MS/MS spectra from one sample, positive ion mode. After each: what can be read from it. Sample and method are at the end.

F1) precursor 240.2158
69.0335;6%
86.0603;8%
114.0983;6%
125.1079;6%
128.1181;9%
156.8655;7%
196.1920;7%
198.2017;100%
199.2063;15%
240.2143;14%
No annotation. Observed at 735 s.

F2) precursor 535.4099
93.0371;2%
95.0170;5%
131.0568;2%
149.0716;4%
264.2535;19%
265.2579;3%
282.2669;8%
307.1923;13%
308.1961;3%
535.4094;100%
No confident match or formula. Observed at 634 s.

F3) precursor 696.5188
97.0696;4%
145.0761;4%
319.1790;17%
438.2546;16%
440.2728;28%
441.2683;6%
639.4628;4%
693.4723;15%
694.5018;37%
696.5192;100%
Small ions: 145.0761 C9H9N2+. Observed at 566 s.

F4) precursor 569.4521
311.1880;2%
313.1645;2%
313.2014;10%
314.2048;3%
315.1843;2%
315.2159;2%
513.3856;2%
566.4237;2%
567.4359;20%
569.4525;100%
Candidate ion formulas, none certain: C32H61N2O6+, score 0.14. Observed at 608 s.

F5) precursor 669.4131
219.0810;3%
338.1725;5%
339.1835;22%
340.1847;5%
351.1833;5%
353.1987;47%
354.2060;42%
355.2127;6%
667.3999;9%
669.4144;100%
Candidate ion formulas, none certain: C39H61N2O3S2+, score 0.35. Observed at 453 s.

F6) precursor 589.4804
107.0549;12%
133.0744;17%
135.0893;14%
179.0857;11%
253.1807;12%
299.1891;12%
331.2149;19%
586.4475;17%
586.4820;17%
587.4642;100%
No confident match or formula. Observed at 629 s.

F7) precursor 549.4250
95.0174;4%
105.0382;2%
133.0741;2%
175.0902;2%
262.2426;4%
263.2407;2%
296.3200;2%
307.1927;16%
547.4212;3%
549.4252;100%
No confident match or formula. Observed at 650 s.

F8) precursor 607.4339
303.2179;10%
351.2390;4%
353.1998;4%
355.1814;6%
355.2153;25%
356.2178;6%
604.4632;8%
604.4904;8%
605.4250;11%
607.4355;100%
Not annotated. Observed at 580 s.

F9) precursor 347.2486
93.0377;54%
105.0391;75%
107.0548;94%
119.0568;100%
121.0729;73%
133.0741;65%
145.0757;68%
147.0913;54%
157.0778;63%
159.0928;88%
Small ions: 145.0757 C9H9N2+. Observed at 417 s.

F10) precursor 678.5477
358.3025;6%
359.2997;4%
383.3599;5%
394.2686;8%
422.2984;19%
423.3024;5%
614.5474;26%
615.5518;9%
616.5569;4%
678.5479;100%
Unassigned. Observed at 723 s.

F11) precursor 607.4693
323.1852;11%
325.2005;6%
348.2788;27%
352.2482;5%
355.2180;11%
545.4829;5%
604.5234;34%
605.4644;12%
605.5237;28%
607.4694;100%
Not annotated. Observed at 654 s.

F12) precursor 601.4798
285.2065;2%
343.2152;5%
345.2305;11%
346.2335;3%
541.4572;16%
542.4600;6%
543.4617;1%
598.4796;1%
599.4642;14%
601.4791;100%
Mass differences fit C2H4O2 to 541.4572. Candidate ion formulas, none certain: C33H65N2O7+, score 0.23. Observed at 632 s.

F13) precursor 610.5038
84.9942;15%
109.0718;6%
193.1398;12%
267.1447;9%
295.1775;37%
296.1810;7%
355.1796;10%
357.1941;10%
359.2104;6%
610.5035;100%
No confident match or formula. Observed at 546 s.

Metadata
Source: Lobophytum sp.
Mass spectrometer: maXis
Material: soft coral extract
Study: Soft Coral Lobophytum in Sabang Island 2020
